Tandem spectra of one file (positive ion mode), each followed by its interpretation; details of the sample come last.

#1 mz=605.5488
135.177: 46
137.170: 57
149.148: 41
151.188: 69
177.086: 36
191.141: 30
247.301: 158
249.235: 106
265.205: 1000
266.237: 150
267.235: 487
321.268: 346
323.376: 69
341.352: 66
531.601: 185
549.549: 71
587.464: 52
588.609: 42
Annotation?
Tentative composition C39H73O4+. A better scan would help confirm this. Much of the strong signal is not assigned to this ion. RT = 4912 s

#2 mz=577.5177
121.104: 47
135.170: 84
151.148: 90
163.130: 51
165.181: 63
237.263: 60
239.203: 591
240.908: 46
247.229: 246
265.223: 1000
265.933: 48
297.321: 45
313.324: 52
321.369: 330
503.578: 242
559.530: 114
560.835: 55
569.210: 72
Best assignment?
Ion formula C37H69O4+; adduct and structure open. A better scan would help confirm this. Much of the strong signal is not assigned to this ion. RT = 4881 s

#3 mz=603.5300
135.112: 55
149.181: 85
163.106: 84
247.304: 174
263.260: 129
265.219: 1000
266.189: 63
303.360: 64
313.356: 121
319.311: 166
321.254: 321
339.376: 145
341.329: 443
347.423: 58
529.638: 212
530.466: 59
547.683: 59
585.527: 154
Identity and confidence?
Tentative composition C39H71O4+. A better scan would help confirm this. Much of the strong signal is not assigned to this ion. RT = 4901 s

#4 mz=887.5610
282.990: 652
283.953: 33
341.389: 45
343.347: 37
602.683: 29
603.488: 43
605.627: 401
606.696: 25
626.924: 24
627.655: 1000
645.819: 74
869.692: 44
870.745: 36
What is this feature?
Tentative composition C45H85NaO13P+. A better scan would help confirm this. RT = 4882 s

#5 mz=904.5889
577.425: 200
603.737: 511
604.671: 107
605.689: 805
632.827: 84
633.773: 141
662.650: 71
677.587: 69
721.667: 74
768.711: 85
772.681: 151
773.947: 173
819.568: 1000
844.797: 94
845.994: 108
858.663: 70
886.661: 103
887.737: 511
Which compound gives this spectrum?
Tentative composition C47H87NO13P+. RT = 4895 s

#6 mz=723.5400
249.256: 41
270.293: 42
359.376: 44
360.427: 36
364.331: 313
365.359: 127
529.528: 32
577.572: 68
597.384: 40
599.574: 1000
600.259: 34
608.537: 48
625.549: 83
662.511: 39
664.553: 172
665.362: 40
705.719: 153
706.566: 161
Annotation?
Ranked ion formulas (unconfirmed): C39H77N2NaO6P+ (score 0.15, explains 55%). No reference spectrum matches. RT = 4838 s

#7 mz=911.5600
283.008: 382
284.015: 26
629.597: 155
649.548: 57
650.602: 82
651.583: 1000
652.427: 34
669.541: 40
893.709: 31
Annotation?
Probably PI 38:3, C47H85O13P, as [M+Na]+. A better scan would help confirm this. RT = 4875 s.
Fragment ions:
  283.008 C11H7O9+

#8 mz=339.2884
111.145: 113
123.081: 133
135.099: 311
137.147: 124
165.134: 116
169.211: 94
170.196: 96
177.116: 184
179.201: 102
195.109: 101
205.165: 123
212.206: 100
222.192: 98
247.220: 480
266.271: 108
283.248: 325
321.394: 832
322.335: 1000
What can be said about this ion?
Tentative composition C21H39O3+. A better scan would help confirm this. Much of the strong signal is not assigned to this ion. RT = 4864 s

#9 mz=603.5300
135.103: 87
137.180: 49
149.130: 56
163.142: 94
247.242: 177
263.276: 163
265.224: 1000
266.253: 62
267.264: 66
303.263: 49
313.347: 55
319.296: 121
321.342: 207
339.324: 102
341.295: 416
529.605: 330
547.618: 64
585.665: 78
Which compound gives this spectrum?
Tentative composition C39H71O4+. A better scan would help confirm this. Much of the strong signal is not assigned to this ion. RT = 4837 s

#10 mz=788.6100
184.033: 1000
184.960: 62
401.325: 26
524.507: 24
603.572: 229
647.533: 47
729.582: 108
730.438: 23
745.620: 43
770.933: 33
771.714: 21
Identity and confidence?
Tentative composition C44H87NO8P+. A better scan would help confirm this. RT = 4886 s

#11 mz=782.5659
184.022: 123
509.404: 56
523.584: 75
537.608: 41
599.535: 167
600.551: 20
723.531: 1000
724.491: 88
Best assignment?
Probably PC 34:1, C42H82NO8P, as [M+Na]+. A better scan would help confirm this. RT = 4834 s.
Fragment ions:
  184.022 C5H7NNaO5+
  599.535 C38H72NaO3+ loss of C4H10NO5P

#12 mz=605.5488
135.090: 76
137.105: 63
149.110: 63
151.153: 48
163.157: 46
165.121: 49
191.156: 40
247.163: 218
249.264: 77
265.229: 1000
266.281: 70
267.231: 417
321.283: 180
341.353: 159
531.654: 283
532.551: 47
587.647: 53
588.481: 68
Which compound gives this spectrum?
Ion formula C39H73O4+; adduct and structure open. A better scan would help confirm this. RT = 4847 s

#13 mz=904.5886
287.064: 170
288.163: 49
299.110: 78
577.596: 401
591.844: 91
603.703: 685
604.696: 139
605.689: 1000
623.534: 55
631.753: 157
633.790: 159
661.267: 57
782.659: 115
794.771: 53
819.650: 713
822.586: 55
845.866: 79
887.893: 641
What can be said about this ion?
Tentative composition C47H87NO13P+. Much of the strong signal is not assigned to this ion. RT = 4829 s

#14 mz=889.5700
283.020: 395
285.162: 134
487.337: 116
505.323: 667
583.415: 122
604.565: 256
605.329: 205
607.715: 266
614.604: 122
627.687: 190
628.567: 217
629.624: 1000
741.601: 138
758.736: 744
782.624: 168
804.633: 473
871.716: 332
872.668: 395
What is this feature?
Tentative composition C47H84O13P+. What was isolated is the M+2 isotope of that ion. RT = 4909 s

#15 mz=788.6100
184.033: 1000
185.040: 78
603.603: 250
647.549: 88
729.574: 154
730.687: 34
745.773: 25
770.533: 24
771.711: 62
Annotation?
Tentative composition C44H87NO8P+. A better scan would help confirm this. RT = 4821 s

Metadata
Organism or sample type: Homo sapiens
Instrument: LTQ Orbitrap Velos
Preparation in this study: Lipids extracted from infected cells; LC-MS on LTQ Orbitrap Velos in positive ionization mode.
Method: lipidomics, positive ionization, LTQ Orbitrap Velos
Material: cells
Time: 48 h post-infection
Strain: 2B4
Dose: MOI 5
Treatment: mock infection
Project: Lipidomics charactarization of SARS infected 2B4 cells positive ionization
Keywords: proteomics
